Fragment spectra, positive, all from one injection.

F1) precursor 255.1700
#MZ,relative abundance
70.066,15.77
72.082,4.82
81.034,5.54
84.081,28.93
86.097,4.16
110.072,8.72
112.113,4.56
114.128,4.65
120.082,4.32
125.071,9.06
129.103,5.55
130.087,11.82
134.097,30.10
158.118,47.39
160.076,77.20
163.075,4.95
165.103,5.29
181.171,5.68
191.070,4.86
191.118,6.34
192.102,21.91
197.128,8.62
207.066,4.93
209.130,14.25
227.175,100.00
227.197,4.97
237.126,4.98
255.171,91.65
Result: Best ion formula, uncertain: C13H23N2O3+. (p = 0.76). Elutes at 55 s.
Peaks: 70.066 C4H8N+; 72.082 C4H10N+; 81.034 C5H5O+; 84.081 C5H10N+; 86.097 C5H12N+; 112.113 C7H14N+; 114.128 C7H16N+; 120.082 C8H10N+; 125.071 C6H9N2O+; 129.103 C6H13N2O+; 130.087 C6H12NO2+; 134.097 C9H12N+; 158.118 C8H16NO2+ (loss of C5H7NO); 160.076 C10H10NO+ (loss of C3H13NO2); 163.075 C10H11O2+ (loss of C3H12N2O); 165.103 C9H13N2O+ (loss of C4H10O2); 181.171 C11H21N2+ (loss of C2H2O3); 191.118 C11H15N2O+ (loss of C2H8O2); 192.102 C11H14NO2+ (loss of C2H9NO); 197.128 C10H17N2O2+ (loss of C3H6O); 209.130 C11H17N2O2+ (loss of C2H6O); 227.175 C12H23N2O2+ (loss of CO); 255.171 precursor

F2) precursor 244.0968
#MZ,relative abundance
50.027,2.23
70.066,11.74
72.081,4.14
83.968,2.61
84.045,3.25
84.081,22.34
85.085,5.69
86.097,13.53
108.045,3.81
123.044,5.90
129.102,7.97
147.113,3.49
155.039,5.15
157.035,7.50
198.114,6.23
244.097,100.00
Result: Best ion formula, uncertain: C14H14NO3+. This spectrum alone may not be enough to confirm it. Elutes at 57 s.

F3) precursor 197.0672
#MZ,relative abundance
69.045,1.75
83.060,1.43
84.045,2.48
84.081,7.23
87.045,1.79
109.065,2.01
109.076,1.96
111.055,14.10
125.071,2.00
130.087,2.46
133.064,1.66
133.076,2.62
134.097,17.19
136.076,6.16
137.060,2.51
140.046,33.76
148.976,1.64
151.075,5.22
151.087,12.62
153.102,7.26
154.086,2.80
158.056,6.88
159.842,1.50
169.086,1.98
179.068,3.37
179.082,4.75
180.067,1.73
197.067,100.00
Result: Best ion formula, uncertain: C7H9N4O3+. This spectrum alone may not be enough to confirm it. (p = 0.81). Elutes at 57 s.
Structure candidates for C7H8N4O3 [M+H]+, most likely first: 1,7-dimethyluric acid, Cn1c(=O)[nH]c2[nH]c(=O)n(C)c2c1=O 42%; 1,9-dimethyluric acid, Cn1c(=O)[nH]c2c([nH]c(=O)n2C)c1=O 3%; other 55%
Peaks: 69.045 C3H5N2+; 83.060 C4H7N2+; 84.045 C4H6NO+; 87.045 C4H7O2+; 109.076 C6H9N2+ (loss of CN2O3); 111.055 C5H7N2O+ (loss of C2H2N2O2); 125.071 C6H9N2O+ (loss of CN2O2); 136.076 C6H8N4+•; 140.046 C5H6N3O2+ (loss of C2H3NO); 158.056 C5H8N3O3+ (loss of C2HN); 197.067 precursor

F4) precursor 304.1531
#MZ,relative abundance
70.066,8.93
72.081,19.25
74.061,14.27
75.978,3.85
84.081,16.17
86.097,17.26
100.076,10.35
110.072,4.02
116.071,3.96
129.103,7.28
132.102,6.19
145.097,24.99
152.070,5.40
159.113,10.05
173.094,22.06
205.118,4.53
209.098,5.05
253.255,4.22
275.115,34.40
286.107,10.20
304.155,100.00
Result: Fragments with one fitting formula: 145.097 C6H13N2O2+, 132.102 C6H14NO2+, 129.103 C6H13N2O+, 116.071 C5H10NO2+, 100.076 C5H10NO+, 86.097 C5H12N+, 84.081 C5H10N+, 74.061 C3H8NO+, 72.081 C4H10N+, 70.066 C4H8N+. Elutes at 58 s.

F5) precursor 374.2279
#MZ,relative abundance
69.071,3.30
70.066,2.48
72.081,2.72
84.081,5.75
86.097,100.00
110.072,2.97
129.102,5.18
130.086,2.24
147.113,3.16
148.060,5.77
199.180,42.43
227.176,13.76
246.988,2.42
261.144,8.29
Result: [M+H]+ of C17H31N3O6; a weak lead is Ile-Ile-Glu, CCC(C)C(N)C(=O)NC(C(=O)NC(CCC(=O)O)C(=O)O)C(C)CC or something close to it. (p = 0.51). Elutes at 59 s.
Structure candidates for C17H31N3O6 [M+H]+, most likely first: Ile-Ile-Glu, CCC(C)C(N)C(=O)NC(C(=O)NC(CCC(=O)O)C(=O)O)C(C)CC 17%; Leu-Leu-Glu, CC(C)CC(N)C(=O)NC(CC(C)C)C(=O)NC(CCC(=O)O)C(=O)O 10%; Ile-Leu-Glu, CCC(C)C(N)C(=O)NC(CC(C)C)C(=O)NC(CCC(=O)O)C(=O)O 7%; Leu-Ile-Glu, CCC(C)C(NC(=O)C(N)CC(C)C)C(=O)NC(CCC(=O)O)C(=O)O 5%; other 61%
Peaks: 84.081 C5H10N+; 86.097 C5H12N+; 129.102 C6H13N2O+; 148.060 C5H10NO4+; 199.180 C11H23N2O+; 227.176 C12H23N2O2+; 261.144 C11H21N2O5+

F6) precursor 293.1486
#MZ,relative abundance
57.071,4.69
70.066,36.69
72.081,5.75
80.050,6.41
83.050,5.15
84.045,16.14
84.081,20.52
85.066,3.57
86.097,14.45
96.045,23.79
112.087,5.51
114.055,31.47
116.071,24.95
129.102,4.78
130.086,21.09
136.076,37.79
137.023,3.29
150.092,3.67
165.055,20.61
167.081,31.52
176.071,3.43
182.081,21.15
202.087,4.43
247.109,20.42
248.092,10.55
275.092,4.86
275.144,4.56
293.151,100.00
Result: Best ion formula, uncertain: C15H21N2O4+. (p = 0.81). Elutes at 61 s.
Peaks: 57.071 C4H9+; 70.066 C4H8N+; 72.081 C4H10N+; 80.050 C5H6N+; 83.050 C5H7O+; 84.045 C4H6NO+; 84.081 C5H10N+; 85.066 C5H9O+; 86.097 C5H12N+; 96.045 C5H6NO+; 114.055 C5H8NO2+; 116.071 C5H10NO2+; 129.102 C6H13N2O+; 130.086 C6H12NO2+; 136.076 C8H10NO+; 137.023 C7H5O3+; 150.092 C9H12NO+; 165.055 C9H9O3+; 167.081 C8H11N2O2+; 176.071 C10H10NO2+; 182.081 C9H12NO3+; 202.087 C12H12NO2+ (loss of C3H9NO2); 247.109 C13H15N2O3+ (loss of C2H6O); 248.092 C13H14NO4+ (loss of C2H7N); 293.151 precursor

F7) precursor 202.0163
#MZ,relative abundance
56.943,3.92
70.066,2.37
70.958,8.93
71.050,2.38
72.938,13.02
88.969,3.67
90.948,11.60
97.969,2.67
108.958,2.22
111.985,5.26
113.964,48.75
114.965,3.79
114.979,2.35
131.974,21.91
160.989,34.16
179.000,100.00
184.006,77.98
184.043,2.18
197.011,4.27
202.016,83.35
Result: Probably not a sample metabolite as such: iron adduct ion, FeC6H12NO3+. (p = 0.88). Elutes at 62 s.

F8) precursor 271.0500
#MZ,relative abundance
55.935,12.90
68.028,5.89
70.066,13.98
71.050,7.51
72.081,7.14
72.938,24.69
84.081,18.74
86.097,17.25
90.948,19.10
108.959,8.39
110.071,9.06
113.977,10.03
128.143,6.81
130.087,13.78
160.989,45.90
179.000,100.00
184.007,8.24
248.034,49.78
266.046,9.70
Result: Probably not a sample metabolite as such: iron adduct ion, FeC10H17NO4+. (p = 0.55). Elutes at 62 s.

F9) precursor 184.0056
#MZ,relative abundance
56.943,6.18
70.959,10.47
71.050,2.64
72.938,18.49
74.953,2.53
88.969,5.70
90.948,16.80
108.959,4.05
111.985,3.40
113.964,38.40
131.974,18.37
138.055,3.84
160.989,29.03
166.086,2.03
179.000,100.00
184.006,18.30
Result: Likely inorganic or metal-containing ion. (p = 0.80). Elutes at 62 s.

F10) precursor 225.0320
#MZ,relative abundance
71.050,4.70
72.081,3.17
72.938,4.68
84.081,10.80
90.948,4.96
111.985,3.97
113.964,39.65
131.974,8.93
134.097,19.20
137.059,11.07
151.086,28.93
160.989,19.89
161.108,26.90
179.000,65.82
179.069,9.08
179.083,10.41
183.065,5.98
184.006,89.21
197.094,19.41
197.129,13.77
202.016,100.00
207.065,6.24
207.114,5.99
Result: Probably not a sample metabolite as such: iron adduct ion, FeC8H13N2O2+. (p = 0.81). Elutes at 63 s.

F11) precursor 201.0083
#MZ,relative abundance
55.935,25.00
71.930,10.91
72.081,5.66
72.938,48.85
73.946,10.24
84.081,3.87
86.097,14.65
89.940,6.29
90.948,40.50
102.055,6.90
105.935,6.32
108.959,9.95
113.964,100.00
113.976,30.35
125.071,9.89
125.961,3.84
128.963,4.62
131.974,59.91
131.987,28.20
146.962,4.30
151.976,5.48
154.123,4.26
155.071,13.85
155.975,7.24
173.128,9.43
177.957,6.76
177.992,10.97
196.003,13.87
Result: Likely inorganic or metal-containing ion. (p = 0.80). Elutes at 63 s.

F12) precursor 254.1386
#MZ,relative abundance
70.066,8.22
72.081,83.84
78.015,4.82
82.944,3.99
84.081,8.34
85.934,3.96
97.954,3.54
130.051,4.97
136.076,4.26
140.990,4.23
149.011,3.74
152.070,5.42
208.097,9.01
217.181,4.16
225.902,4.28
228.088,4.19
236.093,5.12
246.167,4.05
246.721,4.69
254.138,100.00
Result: Best ion formula, uncertain: C13H20NO4+. (p = 0.56). Elutes at 63 s.
Peaks: 70.066 C4H8N+; 72.081 C4H10N+; 84.081 C5H10N+; 130.051 C5H8NO3+; 136.076 C8H10NO+; 152.070 C8H10NO2+; 208.097 C11H14NO3+ (loss of C2H6O); 254.138 precursor

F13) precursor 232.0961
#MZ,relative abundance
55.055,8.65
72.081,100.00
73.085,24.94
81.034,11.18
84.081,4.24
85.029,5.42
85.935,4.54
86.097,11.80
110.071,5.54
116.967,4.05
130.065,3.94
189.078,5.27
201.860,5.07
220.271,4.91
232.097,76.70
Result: Ranked ion formulas (unconfirmed): C13H14NO3+, score 0.88. If right, neutral C13H13NO3, [M+H]+. If C13H14NO3+: fragment formulas: 85.029 C4H5O2+, 84.081 C5H10N+, 81.034 C5H5O+, 55.055 C4H7+. Elutes at 64 s.

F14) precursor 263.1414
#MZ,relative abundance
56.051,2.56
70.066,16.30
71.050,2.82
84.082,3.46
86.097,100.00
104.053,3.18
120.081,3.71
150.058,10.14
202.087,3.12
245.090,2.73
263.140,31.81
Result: Likely formula C11H22N2O3S ([M+H]+, ion C11H23N2O3S+). (p = 0.94). Elutes at 65 s.
Structure candidates for C11H22N2O3S [M+H]+, most likely first: Leu-met, CSCCC(NC(=O)C(N)CC(C)C)C(=O)O 17%; H-Ile-Met-OH, CCC(C)C(N)C(=O)NC(CCSC)C(=O)O 7%; other 76%
Peaks: 70.066 C4H8N+; 86.097 C5H12N+; 150.058 C5H12NO2S+; 263.140 precursor

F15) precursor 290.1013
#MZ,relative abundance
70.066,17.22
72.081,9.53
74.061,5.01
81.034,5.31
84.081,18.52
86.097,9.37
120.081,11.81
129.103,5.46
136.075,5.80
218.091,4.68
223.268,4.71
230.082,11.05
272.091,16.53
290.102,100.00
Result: Best ion formula, uncertain: C15H16NO5+. A better scan would help confirm this. (p = 0.66). Elutes at 65 s.
Peaks: 70.066 C4H8N+; 72.081 C4H10N+; 74.061 C3H8NO+; 81.034 C5H5O+; 84.081 C5H10N+; 120.081 C8H10N+; 136.075 C8H10NO+; 230.082 C13H12NO3+ (loss of C2H4O2); 272.091 C15H14NO4+ (loss of H2O); 290.102 precursor

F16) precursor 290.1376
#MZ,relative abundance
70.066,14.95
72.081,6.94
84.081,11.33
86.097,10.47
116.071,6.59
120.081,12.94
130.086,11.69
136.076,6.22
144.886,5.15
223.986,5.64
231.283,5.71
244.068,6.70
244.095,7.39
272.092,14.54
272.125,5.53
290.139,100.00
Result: Ion formula C16H20NO4+; adduct and structure open. A better scan would help confirm this. (p = 0.91). Elutes at 67 s.
Structure candidates for C16H19NO4 [M+H]+, most likely first: Benzoylecgonine, CN1C2CCC1C(C(=O)O)C(OC(=O)c1ccccc1)C2 21%; other 79%
Peaks: 70.066 C4H8N+; 72.081 C4H10N+; 84.081 C5H10N+; 86.097 C5H12N+; 116.071 C5H10NO2+; 120.081 C8H10N+; 130.086 C6H12NO2+; 136.076 C8H10NO+; 290.139 precursor

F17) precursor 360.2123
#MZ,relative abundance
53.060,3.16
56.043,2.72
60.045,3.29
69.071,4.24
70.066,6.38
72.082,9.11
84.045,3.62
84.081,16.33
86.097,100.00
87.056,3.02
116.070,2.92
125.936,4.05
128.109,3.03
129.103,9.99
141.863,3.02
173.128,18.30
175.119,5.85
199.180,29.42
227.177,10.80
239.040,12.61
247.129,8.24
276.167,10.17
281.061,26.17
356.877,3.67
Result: Likely formula C16H29N3O6 ([M+H]+, ion C16H30N3O6+). (p = 0.95). Elutes at 67 s.
Structure candidates for C16H29N3O6 [M+H]+, most likely first: Ile-Ile-Asp, CCC(C)C(N)C(=O)NC(C(=O)NC(CC(=O)O)C(=O)O)C(C)CC 11%; Ile-Leu-Asp, CCC(C)C(N)C(=O)NC(CC(C)C)C(=O)NC(CC(=O)O)C(=O)O 9%; Leu-Ile-Asp, CCC(C)C(NC(=O)C(N)CC(C)C)C(=O)NC(CC(=O)O)C(=O)O 8%; Leu-Leu-Asp, CC(C)CC(N)C(=O)NC(CC(C)C)C(=O)NC(CC(=O)O)C(=O)O 6%; other 66%
Peaks: 69.071 C5H9+; 70.066 C4H8N+; 72.082 C4H10N+; 84.081 C5H10N+; 86.097 C5H12N+; 129.103 C6H13N2O+; 173.128 C8H17N2O2+; 199.180 C11H23N2O+; 227.177 C12H23N2O2+; 247.129 C10H19N2O5+

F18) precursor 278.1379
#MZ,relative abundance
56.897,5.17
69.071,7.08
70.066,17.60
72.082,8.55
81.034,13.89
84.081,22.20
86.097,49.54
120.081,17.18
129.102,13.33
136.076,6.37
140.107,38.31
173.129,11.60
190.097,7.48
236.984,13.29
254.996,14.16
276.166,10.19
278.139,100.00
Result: Best ion formula, uncertain: C15H20NO4+. (p = 0.56). Elutes at 69 s.
Peaks: 69.071 C5H9+; 70.066 C4H8N+; 72.082 C4H10N+; 81.034 C5H5O+; 84.081 C5H10N+; 86.097 C5H12N+; 120.081 C8H10N+; 136.076 C8H10NO+; 140.107 C8H14NO+; 278.139 precursor

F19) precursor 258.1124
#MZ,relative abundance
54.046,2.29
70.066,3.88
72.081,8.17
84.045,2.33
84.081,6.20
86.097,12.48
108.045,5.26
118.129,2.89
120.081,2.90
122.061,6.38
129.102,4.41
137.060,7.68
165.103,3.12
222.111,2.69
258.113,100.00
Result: Best ion formula, uncertain: C15H16NO3+. (p = 0.56). Elutes at 70 s.
Peaks: 70.066 C4H8N+; 72.081 C4H10N+; 84.045 C4H6NO+; 84.081 C5H10N+; 108.045 C6H6NO+; 120.081 C8H10N+; 122.061 C7H8NO+; 137.060 C8H9O2+; 258.113 precursor

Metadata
Source: Homo sapiens
MS platform: Q Exactive
Sample metadata: material: feces; treatment: anti-inflammatory diet; method: C18 reverse phase, ESI positive, Q Exactive; extract: methanol-water (1:1); time: visit T2; clinical group: rheumatoid arthritis
Study: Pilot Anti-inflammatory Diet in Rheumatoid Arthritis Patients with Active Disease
Tags: rheumatoid arthritis, diet
